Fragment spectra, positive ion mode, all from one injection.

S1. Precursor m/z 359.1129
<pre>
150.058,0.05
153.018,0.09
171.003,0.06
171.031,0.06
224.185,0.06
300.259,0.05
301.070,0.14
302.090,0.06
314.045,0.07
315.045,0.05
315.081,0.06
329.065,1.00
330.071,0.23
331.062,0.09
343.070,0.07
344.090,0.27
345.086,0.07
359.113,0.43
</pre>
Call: Ion formula probably C19H19O7+. Eluted at 5.6 min.
Fragment ions: m/z 153.018 C7H5O4+ | m/z 301.070 C16H13O6+ (loss of C3H6O) | m/z 329.065 C17H13O7+ (loss of C2H6) | m/z 330.071 C17H14O7+• | m/z 344.090 C18H16O7+• | m/z 359.113 C19H19O7+ (precursor)

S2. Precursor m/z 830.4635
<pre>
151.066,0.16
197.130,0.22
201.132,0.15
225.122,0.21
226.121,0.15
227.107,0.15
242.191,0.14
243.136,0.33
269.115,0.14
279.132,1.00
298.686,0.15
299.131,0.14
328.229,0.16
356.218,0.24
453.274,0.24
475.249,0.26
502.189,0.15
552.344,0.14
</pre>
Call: Ion formula probably C41H64N7O11+. Eluted at 5.7 min.
Fragment ions: m/z 225.122 C11H17N2O3+ | m/z 226.121 C15H16NO+ | m/z 227.107 C15H15O2+ | m/z 242.191 C17H24N+ | m/z 243.136 C16H19O2+ | m/z 279.132 C14H19N2O4+ | m/z 328.229 C10H30N7O5+

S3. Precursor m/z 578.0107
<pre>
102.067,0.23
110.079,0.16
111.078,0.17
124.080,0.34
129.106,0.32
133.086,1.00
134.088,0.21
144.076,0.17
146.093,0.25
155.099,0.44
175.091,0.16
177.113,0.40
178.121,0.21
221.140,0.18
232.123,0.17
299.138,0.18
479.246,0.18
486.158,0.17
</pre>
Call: Fragments with one fitting formula: 144.076 C5H10N3O2+. Formula: undetermined. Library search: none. Eluted at 5.7 min.

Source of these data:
Organisms in the study include: Homo sapiens, Rattus norvegicus
Acquired on: maXis
Preparation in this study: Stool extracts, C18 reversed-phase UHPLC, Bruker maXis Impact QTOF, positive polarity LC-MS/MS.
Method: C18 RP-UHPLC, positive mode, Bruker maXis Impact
Material: stool
Title: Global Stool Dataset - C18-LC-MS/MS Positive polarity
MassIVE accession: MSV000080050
